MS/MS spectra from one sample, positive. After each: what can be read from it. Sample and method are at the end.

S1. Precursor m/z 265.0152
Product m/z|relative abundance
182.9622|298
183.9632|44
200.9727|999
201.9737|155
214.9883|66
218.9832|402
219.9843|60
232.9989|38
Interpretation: Reads as inorganic or metal-containing ion. (p = 0.80). tR 1.0 min.

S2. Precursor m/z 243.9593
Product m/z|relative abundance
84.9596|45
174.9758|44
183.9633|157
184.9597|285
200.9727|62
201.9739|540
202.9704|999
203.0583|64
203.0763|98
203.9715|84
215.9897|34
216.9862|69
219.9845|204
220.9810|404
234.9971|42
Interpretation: Reads as inorganic or metal-containing ion. (p = 0.80). tR 1.0 min.

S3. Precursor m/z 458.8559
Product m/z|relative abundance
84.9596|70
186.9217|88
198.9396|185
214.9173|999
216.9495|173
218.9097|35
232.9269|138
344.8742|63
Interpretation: Reads as inorganic or metal-containing ion. (p = 0.80). tR 1.0 min.

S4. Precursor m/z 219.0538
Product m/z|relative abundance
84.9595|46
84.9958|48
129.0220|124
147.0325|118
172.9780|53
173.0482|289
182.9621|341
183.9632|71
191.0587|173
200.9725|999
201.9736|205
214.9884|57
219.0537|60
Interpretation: Reads as calcium adduct ion (CaC8H14NO2Na+). This scan alone may not settle the call. (p = 0.71). tR 1.1 min.

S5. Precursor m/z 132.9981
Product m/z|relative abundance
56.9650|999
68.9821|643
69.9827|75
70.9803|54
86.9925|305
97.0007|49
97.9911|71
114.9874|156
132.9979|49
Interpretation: Reads as magnesium adduct ion (MgC2H5O5+). (p = 0.55). tR 1.1 min.

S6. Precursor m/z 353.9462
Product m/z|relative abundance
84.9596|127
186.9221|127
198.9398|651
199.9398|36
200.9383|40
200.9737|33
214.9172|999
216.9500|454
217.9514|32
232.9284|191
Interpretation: Reads as inorganic or metal-containing ion. (p = 0.80). tR 1.1 min.

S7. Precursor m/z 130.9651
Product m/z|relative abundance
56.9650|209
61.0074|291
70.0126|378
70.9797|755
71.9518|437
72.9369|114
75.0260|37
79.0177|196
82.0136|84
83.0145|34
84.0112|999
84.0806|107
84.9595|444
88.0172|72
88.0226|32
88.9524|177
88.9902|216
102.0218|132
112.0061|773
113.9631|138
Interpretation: Reads as calcium adduct ion (CaC3H2NONa+). (p = 0.71). tR 1.1 min.

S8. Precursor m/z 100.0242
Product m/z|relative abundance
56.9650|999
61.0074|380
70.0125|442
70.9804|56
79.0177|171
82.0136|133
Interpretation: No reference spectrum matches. Formula: undetermined. Precursor loses H2O to 82.0136, CH2O to 70.0125. tR 1.2 min.

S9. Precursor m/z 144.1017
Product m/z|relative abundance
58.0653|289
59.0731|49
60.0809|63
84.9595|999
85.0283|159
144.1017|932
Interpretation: Composition C7H14NO2+; not identified further. This scan alone may not settle the call. tR 1.2 min.

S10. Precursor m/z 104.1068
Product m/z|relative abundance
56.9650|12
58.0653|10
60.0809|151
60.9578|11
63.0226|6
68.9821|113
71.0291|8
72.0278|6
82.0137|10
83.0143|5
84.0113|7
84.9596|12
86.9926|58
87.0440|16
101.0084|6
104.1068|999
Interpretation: Best structure, with high confidence: Choline, C[N+](C)(C)CCO (C5H14NO, [M]+). tR 1.2 min.

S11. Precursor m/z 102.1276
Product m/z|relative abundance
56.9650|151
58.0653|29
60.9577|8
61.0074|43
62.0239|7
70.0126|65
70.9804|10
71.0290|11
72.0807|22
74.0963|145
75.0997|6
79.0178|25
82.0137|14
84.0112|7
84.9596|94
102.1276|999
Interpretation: Fragments: 74.0963 C4H12N+, 72.0807 C4H10N+, 58.0653 C3H8N+. Composition C6H16N+; not identified further. tR 1.3 min.

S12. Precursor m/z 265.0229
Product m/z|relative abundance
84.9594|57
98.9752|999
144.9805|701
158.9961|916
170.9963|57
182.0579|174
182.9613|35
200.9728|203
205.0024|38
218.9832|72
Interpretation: Reads as inorganic or metal-containing ion. (p = 0.80). tR 1.3 min.

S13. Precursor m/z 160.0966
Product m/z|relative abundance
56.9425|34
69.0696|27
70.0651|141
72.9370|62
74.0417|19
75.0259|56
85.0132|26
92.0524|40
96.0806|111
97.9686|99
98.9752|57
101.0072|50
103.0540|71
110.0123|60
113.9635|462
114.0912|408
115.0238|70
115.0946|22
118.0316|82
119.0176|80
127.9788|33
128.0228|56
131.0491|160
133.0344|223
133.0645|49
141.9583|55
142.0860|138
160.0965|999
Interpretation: Main product ions: 142.0860 C7H12NO2+, 114.0912 C6H12NO+, 96.0806 C6H10N+, 70.0651 C4H8N+. Likely formula C7H13NO3 ([M+H]+, ion C7H14NO3+). tR 1.3 min.

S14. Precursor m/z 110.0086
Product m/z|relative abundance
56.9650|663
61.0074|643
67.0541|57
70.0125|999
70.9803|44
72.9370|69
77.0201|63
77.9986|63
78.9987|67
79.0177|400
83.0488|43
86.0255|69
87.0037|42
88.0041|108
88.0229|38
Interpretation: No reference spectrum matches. Formula: undetermined. tR 1.4 min.

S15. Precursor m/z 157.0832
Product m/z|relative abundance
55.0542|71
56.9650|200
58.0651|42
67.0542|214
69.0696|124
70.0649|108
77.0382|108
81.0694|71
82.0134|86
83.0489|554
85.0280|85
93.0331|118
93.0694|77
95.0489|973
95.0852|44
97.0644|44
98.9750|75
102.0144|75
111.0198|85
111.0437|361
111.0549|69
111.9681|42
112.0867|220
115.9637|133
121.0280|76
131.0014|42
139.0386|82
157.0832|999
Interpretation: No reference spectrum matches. Formula: undetermined. By mass alone: 112.0867 C5H10N3+, 85.0280 C4H5O2+, 83.0489 C5H7O+. tR 1.4 min.

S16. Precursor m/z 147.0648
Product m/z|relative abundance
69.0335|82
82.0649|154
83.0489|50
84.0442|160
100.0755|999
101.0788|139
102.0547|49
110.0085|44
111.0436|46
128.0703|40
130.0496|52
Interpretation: Composition C6H11O4+; not identified further. This scan alone may not settle the call. Some main peaks are unassigned, so the spectrum may be mixed. tR 1.4 min.

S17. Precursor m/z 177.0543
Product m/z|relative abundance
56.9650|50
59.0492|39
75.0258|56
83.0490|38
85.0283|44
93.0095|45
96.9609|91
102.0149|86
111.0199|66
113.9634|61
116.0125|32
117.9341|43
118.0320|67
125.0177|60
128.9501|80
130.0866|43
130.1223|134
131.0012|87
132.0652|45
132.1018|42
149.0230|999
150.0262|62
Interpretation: Fragment formulas: 149.0230 C8H5O3+, 85.0283 C4H5O2+. Tentative composition C10H9O3+. (p = 0.90). tR 1.4 min.
Ranked candidates: 0.25 Dimethyl phthalate, COC(=O)c1ccccc1C(=O)OC as [M+H-H2O]+; 0.04 4-(1,3-dioxol-2-yl)benzaldehyde, O=Cc1ccc(C2OC=CO2)cc1 as [M+H]+; 0.71 something else

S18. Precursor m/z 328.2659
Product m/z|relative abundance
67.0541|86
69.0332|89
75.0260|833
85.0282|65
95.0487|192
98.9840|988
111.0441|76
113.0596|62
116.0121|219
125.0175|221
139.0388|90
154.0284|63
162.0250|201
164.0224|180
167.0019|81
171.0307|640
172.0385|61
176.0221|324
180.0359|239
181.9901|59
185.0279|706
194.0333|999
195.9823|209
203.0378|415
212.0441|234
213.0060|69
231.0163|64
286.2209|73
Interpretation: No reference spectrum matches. Formula: undetermined. By mass alone: 111.0441 C6H7O2+, 85.0282 C4H5O2+, 67.0541 C5H7+. tR 1.5 min.

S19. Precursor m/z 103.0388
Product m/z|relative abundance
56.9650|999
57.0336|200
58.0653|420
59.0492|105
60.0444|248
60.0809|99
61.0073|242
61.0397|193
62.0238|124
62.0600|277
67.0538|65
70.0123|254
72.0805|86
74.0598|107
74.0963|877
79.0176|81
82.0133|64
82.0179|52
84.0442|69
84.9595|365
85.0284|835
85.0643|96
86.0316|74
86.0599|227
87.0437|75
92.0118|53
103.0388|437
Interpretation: Fragment formulas: 85.0284 C4H5O2+, 59.0492 C3H7O+, 57.0336 C3H5O+. Likely formula C4H6O3 ([M+H]+, ion C4H7O3+). tR 1.5 min.

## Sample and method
The study covers: Aspergillaceae sp., Meruliaceae sp.
Instrument: Q Exactive Plus
Preparation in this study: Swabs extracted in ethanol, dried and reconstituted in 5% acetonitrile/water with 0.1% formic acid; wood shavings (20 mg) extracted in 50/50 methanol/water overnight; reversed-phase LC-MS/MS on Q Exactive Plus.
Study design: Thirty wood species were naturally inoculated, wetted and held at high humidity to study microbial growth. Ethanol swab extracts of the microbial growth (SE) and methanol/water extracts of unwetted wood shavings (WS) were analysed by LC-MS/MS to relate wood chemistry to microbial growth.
Extract: 50/50 methanol/water
Material: unwetted wood shavings
Project: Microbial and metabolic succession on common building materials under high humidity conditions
